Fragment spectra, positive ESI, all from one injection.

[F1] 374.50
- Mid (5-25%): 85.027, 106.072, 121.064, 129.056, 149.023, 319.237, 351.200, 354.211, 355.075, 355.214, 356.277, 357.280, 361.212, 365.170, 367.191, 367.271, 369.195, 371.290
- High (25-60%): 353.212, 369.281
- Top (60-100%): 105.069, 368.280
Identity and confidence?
Likely siloxane background ion. A better scan would help confirm this. Retention time: 883 s.

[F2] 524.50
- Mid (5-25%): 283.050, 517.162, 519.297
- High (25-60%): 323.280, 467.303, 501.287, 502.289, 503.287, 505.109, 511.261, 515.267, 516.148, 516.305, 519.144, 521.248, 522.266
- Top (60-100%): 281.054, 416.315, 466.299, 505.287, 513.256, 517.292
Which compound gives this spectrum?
Likely siloxane background ion. A better scan would help confirm this. Retention time: 883 s.

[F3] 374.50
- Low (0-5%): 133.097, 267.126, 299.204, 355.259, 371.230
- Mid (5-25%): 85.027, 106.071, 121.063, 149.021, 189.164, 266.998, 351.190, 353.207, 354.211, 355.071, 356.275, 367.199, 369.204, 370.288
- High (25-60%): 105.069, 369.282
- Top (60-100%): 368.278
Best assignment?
Likely siloxane background ion. A better scan would help confirm this. Retention time: 883 s.

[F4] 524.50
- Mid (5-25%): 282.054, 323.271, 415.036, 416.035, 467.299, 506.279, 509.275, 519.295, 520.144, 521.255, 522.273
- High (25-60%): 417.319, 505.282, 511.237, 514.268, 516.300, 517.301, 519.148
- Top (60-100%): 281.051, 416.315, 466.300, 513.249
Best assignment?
Likely siloxane background ion. A better scan would help confirm this. Retention time: 884 s.

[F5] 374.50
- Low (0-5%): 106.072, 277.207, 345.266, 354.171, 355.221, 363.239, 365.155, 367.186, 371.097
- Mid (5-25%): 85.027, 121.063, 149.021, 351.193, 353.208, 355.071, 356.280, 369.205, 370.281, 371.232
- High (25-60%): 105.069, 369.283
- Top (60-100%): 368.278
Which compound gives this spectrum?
Likely siloxane background ion. A better scan would help confirm this. Retention time: 884 s.

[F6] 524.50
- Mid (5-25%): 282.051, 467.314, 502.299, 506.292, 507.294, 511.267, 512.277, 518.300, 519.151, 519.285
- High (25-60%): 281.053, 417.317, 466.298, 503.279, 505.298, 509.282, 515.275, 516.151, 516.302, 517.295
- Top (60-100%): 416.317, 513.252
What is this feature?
Likely siloxane background ion. A better scan would help confirm this. Retention time: 884 s.

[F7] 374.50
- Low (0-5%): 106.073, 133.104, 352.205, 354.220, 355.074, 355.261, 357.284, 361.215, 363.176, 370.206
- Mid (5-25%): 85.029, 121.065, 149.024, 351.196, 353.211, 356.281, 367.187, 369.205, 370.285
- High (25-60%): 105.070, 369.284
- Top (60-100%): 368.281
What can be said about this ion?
Likely siloxane background ion. A better scan would help confirm this. Retention time: 885 s.

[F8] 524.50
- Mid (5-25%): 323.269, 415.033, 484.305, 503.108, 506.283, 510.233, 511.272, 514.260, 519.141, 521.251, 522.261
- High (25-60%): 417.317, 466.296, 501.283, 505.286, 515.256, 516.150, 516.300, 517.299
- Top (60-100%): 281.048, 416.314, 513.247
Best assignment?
Likely siloxane background ion. A better scan would help confirm this. Retention time: 885 s.

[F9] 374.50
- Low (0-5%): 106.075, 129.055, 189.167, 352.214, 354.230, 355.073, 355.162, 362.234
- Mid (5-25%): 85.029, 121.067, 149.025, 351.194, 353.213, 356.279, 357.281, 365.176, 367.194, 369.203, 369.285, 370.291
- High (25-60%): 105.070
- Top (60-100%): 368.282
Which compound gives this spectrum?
Likely siloxane background ion. A better scan would help confirm this. Retention time: 886 s.

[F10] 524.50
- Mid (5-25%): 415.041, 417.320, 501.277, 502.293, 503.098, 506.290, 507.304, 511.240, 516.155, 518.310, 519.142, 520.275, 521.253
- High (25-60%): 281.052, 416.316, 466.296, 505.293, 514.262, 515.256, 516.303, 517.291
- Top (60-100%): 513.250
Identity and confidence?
Likely siloxane background ion. A better scan would help confirm this. Retention time: 886 s.

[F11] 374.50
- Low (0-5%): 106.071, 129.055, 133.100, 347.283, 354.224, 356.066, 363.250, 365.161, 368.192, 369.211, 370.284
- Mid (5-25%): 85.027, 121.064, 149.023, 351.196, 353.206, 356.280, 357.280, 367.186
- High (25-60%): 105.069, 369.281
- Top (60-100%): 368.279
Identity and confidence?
Likely siloxane background ion. A better scan would help confirm this. Retention time: 886 s.

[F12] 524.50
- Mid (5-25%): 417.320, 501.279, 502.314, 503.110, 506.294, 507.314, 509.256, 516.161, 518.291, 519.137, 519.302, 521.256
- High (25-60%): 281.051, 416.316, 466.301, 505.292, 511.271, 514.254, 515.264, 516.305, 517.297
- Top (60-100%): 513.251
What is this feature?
Likely siloxane background ion. A better scan would help confirm this. Retention time: 886 s.

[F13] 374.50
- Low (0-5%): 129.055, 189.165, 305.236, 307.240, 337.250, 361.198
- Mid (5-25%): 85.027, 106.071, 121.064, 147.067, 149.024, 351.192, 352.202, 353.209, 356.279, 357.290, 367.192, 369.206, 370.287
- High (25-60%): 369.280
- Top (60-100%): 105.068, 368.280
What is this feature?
Likely siloxane background ion. A better scan would help confirm this. Retention time: 887 s.

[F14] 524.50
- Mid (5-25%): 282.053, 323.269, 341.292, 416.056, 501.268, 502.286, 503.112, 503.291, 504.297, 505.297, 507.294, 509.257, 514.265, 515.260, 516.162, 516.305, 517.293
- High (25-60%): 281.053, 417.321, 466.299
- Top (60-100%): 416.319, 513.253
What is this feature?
Likely siloxane background ion. A better scan would help confirm this. Retention time: 887 s.

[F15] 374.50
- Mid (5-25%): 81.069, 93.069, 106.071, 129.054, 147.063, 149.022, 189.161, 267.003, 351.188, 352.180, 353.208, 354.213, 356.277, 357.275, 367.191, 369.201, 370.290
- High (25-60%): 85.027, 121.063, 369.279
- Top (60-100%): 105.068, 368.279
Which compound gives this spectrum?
Likely siloxane background ion. A better scan would help confirm this. Retention time: 888 s.

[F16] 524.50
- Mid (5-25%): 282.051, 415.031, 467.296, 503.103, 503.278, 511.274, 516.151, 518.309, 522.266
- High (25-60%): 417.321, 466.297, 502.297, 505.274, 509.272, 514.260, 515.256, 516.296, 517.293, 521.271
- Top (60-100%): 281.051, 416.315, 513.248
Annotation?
Likely siloxane background ion. A better scan would help confirm this. Retention time: 888 s.

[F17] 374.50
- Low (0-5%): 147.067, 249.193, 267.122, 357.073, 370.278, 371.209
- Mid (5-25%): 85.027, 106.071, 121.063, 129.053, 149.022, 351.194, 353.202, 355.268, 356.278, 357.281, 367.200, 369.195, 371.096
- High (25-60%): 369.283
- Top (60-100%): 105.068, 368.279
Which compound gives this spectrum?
Likely siloxane background ion. A better scan would help confirm this. Retention time: 888 s.

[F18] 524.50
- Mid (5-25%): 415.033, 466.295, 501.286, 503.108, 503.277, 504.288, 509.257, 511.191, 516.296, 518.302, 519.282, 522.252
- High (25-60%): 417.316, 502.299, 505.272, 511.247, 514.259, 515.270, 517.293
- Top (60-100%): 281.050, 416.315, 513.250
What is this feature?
Likely siloxane background ion. A better scan would help confirm this. Retention time: 888 s.

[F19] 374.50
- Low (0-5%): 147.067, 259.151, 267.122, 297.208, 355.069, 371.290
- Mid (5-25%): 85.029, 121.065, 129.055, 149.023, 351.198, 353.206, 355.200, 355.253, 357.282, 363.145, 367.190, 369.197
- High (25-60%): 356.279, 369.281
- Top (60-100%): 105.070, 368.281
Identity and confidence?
Likely siloxane background ion. A better scan would help confirm this. Retention time: 889 s.

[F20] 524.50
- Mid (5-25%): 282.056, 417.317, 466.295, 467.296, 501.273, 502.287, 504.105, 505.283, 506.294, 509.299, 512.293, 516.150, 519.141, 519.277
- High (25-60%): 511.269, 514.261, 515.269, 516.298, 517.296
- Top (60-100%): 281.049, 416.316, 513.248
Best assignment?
Likely siloxane background ion. A better scan would help confirm this. Retention time: 889 s.

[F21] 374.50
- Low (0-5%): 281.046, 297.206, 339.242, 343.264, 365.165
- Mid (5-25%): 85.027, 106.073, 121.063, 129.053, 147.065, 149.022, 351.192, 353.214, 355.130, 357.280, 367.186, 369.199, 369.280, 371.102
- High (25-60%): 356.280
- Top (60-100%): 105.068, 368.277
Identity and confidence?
Likely siloxane background ion. A better scan would help confirm this. Retention time: 890 s.

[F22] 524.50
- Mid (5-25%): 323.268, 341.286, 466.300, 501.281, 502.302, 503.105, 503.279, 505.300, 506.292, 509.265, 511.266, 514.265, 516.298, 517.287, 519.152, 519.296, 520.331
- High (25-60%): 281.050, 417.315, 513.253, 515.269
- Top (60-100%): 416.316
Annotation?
Likely siloxane background ion. A better scan would help confirm this. Retention time: 890 s.

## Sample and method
Source: Homo sapiens
Instrument: TripleTOF 5600+
Run details: material: serum; clinical group: NASH with hepatocellular carcinoma; method: SWATH positive mode
Data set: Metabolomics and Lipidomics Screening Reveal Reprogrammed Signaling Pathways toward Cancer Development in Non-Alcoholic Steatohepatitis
Keywords: NASH, HCC, Cancer, Metabolomics
MassIVE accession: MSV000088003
